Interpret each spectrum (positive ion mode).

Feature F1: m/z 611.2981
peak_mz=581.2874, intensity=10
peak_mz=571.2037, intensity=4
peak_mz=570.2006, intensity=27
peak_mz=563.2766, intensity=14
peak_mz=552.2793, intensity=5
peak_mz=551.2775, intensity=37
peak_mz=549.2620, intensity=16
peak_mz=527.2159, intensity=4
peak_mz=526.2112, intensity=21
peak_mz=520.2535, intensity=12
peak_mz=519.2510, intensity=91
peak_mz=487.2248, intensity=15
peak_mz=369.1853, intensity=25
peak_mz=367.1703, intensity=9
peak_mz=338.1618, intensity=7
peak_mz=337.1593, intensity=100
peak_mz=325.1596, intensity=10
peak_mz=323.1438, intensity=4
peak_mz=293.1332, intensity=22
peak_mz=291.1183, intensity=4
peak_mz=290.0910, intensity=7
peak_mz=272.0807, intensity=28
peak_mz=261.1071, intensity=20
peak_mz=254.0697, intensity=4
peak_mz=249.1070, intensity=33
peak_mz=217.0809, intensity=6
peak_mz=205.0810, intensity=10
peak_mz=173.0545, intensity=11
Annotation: Neutral losses: CH2O to 581.2874, C2H4O2 to 551.2775. No confident formula. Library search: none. Retention 4.0 min.

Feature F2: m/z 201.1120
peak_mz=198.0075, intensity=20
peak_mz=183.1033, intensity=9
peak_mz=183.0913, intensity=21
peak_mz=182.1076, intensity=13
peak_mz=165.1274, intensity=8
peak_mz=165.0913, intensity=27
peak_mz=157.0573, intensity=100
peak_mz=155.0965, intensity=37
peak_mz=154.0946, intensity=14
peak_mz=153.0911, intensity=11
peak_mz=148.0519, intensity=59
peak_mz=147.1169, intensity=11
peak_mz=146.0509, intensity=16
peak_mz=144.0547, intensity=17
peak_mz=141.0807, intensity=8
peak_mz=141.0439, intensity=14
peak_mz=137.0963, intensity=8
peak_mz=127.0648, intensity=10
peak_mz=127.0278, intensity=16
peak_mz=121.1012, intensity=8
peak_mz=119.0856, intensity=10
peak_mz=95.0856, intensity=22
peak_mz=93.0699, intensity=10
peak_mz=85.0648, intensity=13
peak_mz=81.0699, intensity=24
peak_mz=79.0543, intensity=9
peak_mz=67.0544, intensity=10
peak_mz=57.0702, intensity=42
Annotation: Likely formula C10H16O4 ([M+H]+, ion C10H17O4+). Retention 4.0 min.

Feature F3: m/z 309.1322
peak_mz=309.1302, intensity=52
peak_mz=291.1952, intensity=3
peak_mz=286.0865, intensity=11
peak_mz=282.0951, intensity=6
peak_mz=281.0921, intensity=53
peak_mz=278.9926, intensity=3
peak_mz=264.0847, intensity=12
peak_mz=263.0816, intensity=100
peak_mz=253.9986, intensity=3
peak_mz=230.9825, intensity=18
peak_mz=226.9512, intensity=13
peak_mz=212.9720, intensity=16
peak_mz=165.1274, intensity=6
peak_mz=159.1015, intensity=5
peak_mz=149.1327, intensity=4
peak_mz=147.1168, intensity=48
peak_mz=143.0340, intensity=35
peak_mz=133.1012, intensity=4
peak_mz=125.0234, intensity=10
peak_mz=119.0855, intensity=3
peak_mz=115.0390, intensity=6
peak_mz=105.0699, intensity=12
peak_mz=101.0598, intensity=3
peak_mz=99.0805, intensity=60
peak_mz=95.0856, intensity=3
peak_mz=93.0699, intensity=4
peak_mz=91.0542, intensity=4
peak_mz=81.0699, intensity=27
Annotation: Best ion formula, uncertain: C16H21O6+. This scan alone may not settle the call. Retention 4.0 min.

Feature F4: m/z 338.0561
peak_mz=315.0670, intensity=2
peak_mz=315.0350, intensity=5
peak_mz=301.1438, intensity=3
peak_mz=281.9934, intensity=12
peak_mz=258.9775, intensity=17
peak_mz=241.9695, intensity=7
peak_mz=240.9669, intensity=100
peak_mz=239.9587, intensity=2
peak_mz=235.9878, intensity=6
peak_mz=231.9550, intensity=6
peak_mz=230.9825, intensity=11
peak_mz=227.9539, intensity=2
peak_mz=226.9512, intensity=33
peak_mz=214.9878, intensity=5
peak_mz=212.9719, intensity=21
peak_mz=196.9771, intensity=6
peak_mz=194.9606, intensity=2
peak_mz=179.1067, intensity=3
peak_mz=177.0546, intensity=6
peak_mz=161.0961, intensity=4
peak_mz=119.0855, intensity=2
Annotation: Likely inorganic or metal-containing ion. (p = 0.80). Retention 4.0 min.

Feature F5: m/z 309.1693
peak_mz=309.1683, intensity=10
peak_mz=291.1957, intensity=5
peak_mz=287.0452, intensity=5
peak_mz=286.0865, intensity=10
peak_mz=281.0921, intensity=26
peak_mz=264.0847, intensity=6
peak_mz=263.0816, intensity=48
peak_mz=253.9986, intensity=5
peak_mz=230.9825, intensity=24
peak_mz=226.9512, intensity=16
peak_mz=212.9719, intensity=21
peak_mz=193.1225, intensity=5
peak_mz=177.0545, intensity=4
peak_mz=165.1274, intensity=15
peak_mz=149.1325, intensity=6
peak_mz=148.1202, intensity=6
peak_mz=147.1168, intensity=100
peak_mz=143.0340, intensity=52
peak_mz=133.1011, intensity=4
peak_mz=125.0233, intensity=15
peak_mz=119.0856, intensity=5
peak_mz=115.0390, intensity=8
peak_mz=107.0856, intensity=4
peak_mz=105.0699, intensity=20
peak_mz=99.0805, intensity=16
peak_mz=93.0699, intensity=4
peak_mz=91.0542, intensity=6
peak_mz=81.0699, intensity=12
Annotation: Best ion formula, uncertain: C17H25O5+. This scan alone may not settle the call. (p = 0.83). Retention 4.0 min.
Peak formulas, by exact mass: 81.0699 C6H9+ | 91.0542 C7H7+ | 99.0805 C6H11O+ | 105.0699 C8H9+ | 107.0856 C8H11+ | 115.0390 C5H7O3+ loss of C12H18O2 | 119.0856 C9H11+ loss of C8H14O5 | 125.0233 C6H5O3+ loss of C11H20O2 | 143.0340 C6H7O4+ loss of C11H18O | 147.1168 C11H15+ loss of C6H10O5 | 149.1325 C11H17+ loss of C6H8O5 | 165.1274 C11H17O+ loss of C6H8O4 | 193.1225 C12H17O2+ loss of C5H8O3 | 309.1683 C17H25O5+ precursor

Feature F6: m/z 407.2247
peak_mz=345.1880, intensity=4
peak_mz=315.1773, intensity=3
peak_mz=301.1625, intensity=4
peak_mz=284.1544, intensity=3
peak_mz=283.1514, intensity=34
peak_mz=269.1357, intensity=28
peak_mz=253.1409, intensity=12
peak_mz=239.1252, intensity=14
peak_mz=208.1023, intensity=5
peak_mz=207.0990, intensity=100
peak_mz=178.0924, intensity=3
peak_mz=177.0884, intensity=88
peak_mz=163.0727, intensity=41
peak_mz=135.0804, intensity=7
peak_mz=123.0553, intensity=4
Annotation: Likely formula C15H30N6O7 ([M+H]+, ion C15H31N6O7+). (p = 0.75). Retention 4.0 min.
Possible structures for C15H30N6O7 [M+H]+ (probability): 0.49 COCOCN(COC)c1nc(N(CO)COC)nc(N(COC)COC)n1 | 0.51 other
Peak formulas, by exact mass: 123.0553 C6H7N2O+ | 135.0804 C9H11O+ | 163.0727 C6H7N6+ | 177.0884 C7H9N6+ | 207.0990 C8H11N6O+ | 301.1625 C11H21N6O4+ loss of C4H10O3 | 345.1880 C13H25N6O5+ loss of C2H6O2

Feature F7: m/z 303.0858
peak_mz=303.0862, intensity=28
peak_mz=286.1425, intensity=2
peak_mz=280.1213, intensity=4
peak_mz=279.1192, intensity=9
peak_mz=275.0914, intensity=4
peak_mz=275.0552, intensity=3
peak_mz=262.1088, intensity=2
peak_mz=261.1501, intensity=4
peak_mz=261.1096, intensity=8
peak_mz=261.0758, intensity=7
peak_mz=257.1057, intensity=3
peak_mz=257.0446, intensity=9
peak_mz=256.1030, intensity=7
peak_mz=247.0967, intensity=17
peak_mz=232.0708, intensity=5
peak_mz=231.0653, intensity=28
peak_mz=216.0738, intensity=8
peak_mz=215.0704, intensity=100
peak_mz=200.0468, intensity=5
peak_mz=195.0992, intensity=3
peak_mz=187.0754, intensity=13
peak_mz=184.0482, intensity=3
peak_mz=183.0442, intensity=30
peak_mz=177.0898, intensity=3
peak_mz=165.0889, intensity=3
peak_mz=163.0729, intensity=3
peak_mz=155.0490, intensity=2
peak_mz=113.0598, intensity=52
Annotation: Tentatively COc1cc(C=O)cc(-c2cc(C=O)cc(OC)c2O)c1O or a related isomer (C16H14O6, [M+H]+). (p = 0.51). Retention 4.0 min.
Possible structures for C16H14O6 [M+H]+ (probability): 0.42 COc1cc(C=O)cc(-c2cc(C=O)cc(OC)c2O)c1O | 0.58 other
Peak formulas, by exact mass: 113.0598 C6H9O2+ loss of C10H6O4 | 183.0442 C12H7O2+ loss of C4H8O4 | 187.0754 C12H11O2+ loss of C4H4O4 | 215.0704 C13H11O3+ loss of C3H4O3 | 231.0653 C13H11O4+ loss of C3H4O2 | 247.0967 C14H15O4+ loss of C2O2 | 257.0446 C14H9O5+ loss of C2H6O | 261.0758 C14H13O5+ loss of C2H2O | 303.0862 C16H15O6+ precursor

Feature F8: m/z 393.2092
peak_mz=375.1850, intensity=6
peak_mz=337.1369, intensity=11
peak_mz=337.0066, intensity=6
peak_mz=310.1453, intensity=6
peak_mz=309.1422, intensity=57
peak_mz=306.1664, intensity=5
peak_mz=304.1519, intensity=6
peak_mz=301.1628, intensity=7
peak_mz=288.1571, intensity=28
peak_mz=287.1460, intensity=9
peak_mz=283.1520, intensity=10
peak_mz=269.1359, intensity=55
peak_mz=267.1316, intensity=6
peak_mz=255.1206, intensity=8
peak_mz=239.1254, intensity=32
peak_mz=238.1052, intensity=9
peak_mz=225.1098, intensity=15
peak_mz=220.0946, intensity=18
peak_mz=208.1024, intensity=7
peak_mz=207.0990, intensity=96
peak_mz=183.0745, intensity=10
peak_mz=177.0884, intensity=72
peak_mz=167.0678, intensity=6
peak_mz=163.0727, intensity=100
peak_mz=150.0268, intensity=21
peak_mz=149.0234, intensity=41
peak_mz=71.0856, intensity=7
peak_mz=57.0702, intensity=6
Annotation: Tentatively COCOCN(CO)c1nc(N(CO)COC)nc(N(COC)COC)n1 or a related isomer (C14H28N6O7, [M+H]+). (p = 0.51). Retention 4.0 min.
Possible structures for C14H28N6O7 [M+H]+ (probability): 0.32 COCOCN(CO)c1nc(N(CO)COC)nc(N(COC)COC)n1 | 0.68 other
Peak formulas, by exact mass: 57.0702 C4H9+ | 71.0856 C5H11+ | 149.0234 C8H5O3+ | 163.0727 C6H7N6+ | 177.0884 C7H9N6+ | 207.0990 C8H11N6O+ loss of C6H18O6 | 283.1520 C11H19N6O3+ loss of C3H10O4 | 287.1460 C10H19N6O4+ loss of C4H10O3 | 301.1628 C11H21N6O4+ loss of C3H8O3 | 306.1664 C12H24N3O6+ loss of C2H5N3O

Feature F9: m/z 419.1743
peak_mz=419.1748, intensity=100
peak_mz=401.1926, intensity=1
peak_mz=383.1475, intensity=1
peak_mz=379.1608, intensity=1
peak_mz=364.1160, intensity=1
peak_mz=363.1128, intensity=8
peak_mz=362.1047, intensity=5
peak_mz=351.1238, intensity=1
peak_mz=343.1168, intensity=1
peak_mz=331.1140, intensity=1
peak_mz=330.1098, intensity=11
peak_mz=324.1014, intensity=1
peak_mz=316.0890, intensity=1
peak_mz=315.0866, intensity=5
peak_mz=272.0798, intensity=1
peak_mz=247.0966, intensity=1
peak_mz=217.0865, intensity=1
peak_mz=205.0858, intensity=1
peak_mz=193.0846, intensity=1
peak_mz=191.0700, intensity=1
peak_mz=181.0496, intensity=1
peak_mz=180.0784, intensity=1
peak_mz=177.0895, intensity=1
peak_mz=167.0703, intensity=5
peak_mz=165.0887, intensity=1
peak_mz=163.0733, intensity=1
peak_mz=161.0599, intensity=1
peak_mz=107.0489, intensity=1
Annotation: Neutral losses: C4H8 to 363.1128. By mass alone: 107.0489 C7H7O+. No confident formula. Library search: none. Retention 4.1 min.

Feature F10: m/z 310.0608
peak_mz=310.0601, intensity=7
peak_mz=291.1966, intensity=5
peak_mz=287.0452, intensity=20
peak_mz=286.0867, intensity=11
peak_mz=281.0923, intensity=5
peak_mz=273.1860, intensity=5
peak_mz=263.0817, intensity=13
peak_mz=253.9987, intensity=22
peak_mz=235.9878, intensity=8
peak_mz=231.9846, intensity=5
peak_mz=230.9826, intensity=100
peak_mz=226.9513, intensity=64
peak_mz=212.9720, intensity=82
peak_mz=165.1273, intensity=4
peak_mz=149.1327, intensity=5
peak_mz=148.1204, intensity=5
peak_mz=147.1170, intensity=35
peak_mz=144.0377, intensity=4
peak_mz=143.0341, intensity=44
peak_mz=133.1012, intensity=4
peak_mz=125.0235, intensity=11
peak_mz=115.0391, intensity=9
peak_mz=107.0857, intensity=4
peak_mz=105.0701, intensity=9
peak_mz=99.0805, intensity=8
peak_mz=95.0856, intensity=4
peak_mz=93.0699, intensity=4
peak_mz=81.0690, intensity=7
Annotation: Likely inorganic or metal-containing ion. (p = 0.80). Retention 4.1 min.

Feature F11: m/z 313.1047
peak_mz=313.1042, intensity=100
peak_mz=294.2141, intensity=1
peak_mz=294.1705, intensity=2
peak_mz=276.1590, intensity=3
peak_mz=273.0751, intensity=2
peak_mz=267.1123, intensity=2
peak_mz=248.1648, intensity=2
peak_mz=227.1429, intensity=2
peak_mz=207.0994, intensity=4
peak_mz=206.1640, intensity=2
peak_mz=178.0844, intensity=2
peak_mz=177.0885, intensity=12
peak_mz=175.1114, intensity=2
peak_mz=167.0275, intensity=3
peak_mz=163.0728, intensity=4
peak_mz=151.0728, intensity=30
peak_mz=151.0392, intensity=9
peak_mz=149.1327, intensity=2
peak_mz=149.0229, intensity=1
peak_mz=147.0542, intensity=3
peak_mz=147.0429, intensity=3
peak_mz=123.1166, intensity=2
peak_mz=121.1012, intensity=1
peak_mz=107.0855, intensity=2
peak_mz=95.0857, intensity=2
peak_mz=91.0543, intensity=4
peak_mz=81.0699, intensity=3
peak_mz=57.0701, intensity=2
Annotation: Likely formula C16H18O5 ([M+Na]+, ion C16H18NaO5+). (p = 0.77). Retention 4.1 min.
Peak formulas, by exact mass: 57.0701 C4H9+ | 81.0699 C6H9+ | 91.0543 C7H7+ | 95.0857 C7H11+ | 107.0855 C8H11+ | 121.1012 C9H13+ loss of C7H5NaO5 | 123.1166 C9H15+ loss of C7H3NaO5 | 149.0229 C8H5O3+ loss of C8H13NaO2 | 151.0392 C8H7O3+ loss of C8H11NaO2 | 151.0728 C7H12NaO2+ loss of C9H6O3 | 163.0728 C8H12NaO2+ loss of C8H6O3 | 175.1114 C12H15O+ loss of C4H3NaO4 | 177.0885 C9H14NaO2+ loss of C7H4O3 | 313.1042 C16H18NaO5+ precursor

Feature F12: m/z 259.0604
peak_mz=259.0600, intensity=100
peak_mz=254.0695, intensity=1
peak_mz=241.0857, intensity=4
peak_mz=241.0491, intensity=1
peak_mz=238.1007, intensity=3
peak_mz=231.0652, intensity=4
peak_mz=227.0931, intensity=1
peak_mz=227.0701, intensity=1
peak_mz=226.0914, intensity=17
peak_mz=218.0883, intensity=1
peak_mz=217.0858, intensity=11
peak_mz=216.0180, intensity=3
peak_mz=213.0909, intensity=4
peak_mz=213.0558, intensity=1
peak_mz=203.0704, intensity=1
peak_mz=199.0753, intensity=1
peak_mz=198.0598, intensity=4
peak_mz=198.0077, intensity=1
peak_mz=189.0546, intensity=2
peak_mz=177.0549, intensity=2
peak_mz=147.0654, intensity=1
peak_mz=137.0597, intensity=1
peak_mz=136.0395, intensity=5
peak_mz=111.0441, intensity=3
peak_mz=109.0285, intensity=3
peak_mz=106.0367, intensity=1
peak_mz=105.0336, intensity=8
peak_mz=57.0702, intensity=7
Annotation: Ion formula C14H11O5+; adduct and structure open. This scan alone may not settle the call. Retention 4.1 min.

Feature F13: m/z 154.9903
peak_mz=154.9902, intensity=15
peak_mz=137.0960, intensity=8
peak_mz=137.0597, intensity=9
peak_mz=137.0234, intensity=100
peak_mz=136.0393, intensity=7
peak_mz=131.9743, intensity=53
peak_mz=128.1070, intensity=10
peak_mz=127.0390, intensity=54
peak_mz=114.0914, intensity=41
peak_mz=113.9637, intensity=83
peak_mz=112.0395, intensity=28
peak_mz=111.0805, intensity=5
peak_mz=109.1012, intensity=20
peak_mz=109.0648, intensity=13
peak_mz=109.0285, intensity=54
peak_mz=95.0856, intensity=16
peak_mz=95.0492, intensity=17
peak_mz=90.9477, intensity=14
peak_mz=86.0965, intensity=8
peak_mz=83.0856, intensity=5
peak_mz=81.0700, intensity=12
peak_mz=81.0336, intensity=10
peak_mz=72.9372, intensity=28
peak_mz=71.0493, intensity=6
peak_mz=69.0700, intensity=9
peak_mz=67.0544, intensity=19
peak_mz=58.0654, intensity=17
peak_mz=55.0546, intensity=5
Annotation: Likely iron adduct ion: FeC4H7N2O+. (p = 0.93). Retention 4.1 min.

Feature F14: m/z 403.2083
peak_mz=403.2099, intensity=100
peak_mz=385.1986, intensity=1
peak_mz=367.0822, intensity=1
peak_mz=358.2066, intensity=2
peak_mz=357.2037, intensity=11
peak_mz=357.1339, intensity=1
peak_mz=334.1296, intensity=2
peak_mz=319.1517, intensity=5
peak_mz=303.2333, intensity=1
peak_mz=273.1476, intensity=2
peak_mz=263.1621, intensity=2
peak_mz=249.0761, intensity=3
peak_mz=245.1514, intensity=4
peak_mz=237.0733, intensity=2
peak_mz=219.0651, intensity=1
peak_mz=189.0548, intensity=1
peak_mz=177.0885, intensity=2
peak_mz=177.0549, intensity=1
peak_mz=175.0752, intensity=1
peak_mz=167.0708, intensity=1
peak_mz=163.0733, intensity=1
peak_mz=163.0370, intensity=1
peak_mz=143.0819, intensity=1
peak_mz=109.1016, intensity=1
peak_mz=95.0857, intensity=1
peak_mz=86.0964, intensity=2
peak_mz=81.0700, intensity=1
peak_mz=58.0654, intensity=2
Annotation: Neutral losses: H2O to 385.1986, CH2O2 to 357.2037. By mass alone: 167.0708 C9H11O3+, 143.0819 C6H11N2O2+, 109.1016 C8H13+, 95.0857 C7H11+, 86.0964 C5H12N+, 81.0700 C6H9+, 58.0654 C3H8N+. No confident formula. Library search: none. Retention 4.1 min.

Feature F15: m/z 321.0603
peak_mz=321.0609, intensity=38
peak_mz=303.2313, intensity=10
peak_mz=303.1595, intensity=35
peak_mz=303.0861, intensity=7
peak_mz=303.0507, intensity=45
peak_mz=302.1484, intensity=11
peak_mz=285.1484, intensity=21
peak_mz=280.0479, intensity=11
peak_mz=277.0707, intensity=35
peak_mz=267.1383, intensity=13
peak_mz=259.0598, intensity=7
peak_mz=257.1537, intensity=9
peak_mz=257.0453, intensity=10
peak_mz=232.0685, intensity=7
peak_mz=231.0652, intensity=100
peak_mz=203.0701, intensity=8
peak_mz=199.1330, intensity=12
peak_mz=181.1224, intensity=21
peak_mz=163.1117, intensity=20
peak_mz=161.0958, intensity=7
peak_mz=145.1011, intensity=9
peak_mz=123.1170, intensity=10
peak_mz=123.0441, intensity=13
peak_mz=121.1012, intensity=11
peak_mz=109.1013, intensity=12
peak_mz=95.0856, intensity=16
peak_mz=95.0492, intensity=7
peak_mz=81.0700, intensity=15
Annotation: Tentatively alternarian acid, COc1cc(O)c(C(=O)O)c(-c2c(C)cc(C(=O)O)oc2=O)c1 or a related isomer (C15H12O8, [M+H]+). Retention 4.1 min.

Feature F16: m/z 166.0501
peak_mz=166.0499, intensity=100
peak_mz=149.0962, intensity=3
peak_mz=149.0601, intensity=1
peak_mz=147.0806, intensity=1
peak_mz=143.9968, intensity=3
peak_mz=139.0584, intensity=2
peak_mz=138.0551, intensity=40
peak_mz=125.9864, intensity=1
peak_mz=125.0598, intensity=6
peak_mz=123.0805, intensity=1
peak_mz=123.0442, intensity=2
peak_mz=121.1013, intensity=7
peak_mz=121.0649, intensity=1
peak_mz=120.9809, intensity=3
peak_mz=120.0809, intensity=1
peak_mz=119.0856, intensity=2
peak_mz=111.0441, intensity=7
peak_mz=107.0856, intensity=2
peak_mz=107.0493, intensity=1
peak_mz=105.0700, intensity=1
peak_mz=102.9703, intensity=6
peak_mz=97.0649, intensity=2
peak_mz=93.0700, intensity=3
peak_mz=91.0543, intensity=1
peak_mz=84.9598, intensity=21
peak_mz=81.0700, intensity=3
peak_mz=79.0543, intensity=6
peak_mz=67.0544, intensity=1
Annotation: Best ion formula, uncertain: C8H8NO3+. (p = 0.86). Retention 4.1 min.
Peak formulas, by exact mass: 79.0543 C6H7+ loss of C2HNO3 | 111.0441 C6H7O2+ loss of C2HNO | 123.0442 C7H7O2+ loss of HNCO | 138.0551 C7H8NO2+ loss of CO | 166.0499 C8H8NO3+ precursor

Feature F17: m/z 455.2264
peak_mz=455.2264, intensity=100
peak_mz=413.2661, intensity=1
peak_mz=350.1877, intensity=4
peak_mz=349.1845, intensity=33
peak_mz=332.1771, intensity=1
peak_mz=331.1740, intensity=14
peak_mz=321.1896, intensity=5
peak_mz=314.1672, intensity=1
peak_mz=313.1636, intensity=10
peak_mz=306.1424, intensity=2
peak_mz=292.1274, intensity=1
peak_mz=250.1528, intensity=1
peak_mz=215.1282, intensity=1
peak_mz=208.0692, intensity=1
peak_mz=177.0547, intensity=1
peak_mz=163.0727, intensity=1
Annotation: Tentatively CC(C)CC1NC(=O)C(C)N(C)C(=O)CNC(=O)C(C(O)c2ccccc2)N(C)C1=O or a related isomer (C22H32N4O5, [M+Na]+). (p = 0.52). Retention 4.1 min.
Possible structures for C22H32N4O5 [M+Na]+ (probability): 0.52 CC(C)CC1NC(=O)C(C)N(C)C(=O)CNC(=O)C(C(O)c2ccccc2)N(C)C1=O | 0.48 other
Peak formulas, by exact mass: 163.0727 C8H12NaO2+ | 306.1424 C13H21N3NaO4+ loss of C9H11NO | 313.1636 C15H22N4NaO2+ loss of C7H10O3 | 321.1896 C14H26N4NaO3+ loss of C8H6O2 | 331.1740 C15H24N4NaO3+ loss of C7H8O2 | 349.1845 C15H26N4NaO4+ loss of C7H6O | 455.2264 C22H32N4NaO5+ precursor

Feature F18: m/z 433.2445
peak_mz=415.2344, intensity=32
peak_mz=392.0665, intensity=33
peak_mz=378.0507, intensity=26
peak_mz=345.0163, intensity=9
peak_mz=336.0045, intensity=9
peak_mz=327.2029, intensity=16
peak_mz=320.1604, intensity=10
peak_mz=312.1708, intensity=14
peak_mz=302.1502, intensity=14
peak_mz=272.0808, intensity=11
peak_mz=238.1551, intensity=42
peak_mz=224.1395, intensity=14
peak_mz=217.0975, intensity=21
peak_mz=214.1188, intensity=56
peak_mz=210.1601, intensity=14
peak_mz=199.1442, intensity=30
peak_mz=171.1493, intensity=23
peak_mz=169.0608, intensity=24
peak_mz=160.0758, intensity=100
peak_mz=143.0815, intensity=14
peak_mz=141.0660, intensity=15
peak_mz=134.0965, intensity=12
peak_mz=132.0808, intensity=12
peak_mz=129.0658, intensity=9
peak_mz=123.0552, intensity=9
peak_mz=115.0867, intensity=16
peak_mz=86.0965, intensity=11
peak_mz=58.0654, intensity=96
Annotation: Tentatively CC(C)CC1NC(=O)C(C)N(C)C(=O)CNC(=O)C(C(O)c2ccccc2)N(C)C1=O or a related isomer (C22H32N4O5, [M+H]+). (p = 0.65). Retention 4.1 min.
Possible structures for C22H32N4O5 [M+H]+ (probability): 0.65 CC(C)CC1NC(=O)C(C)N(C)C(=O)CNC(=O)C(C(O)c2ccccc2)N(C)C1=O | 0.35 other
Peak formulas, by exact mass: 58.0654 C3H8N+ | 86.0965 C5H12N+ | 115.0867 C5H11N2O+ | 123.0552 C6H7N2O+ | 129.0658 C5H9N2O2+ | 132.0808 C9H10N+ | 134.0965 C9H12N+ | 141.0660 C6H9N2O2+ | 143.0815 C6H11N2O2+ | 160.0758 C10H10NO+ | 169.0608 C7H9N2O3+ | 171.1493 C9H19N2O+ | 199.1442 C10H19N2O2+ | 210.1601 C11H20N3O+ | 214.1188 C9H16N3O3+ | 217.0975 C12H13N2O2+ | 224.1395 C11H18N3O2+ | 238.1551 C12H20N3O2+ loss of C10H13NO3 | 302.1502 C16H20N3O3+ loss of C6H13NO2 | 312.1708 C18H22N3O2+ loss of C4H11NO3 | 320.1604 C16H22N3O4+ loss of C6H11NO | 327.2029 C15H27N4O4+ loss of C7H6O | 415.2344 C22H31N4O4+ loss of H2O

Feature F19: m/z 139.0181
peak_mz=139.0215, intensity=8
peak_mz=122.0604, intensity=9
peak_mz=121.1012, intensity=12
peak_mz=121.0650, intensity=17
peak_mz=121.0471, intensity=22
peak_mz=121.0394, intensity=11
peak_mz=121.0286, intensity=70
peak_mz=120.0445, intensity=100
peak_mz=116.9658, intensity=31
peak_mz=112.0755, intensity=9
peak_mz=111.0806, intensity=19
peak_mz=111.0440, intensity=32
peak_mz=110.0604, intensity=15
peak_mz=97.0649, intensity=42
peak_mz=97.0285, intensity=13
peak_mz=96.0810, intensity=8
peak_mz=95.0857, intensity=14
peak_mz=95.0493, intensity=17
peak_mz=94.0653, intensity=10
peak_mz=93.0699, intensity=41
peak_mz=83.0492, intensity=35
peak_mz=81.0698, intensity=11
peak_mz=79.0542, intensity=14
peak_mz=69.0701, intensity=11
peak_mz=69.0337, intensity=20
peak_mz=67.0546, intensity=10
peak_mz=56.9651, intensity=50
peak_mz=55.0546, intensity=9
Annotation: Likely calcium adduct ion: CaC4H7N2O+. This scan alone may not settle the call. (p = 0.77). Retention 4.2 min.

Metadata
Acquired on: Q Exactive
Method: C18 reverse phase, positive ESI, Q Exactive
Run type: blank
Study: Chemical and Genetic Fungal Diversity
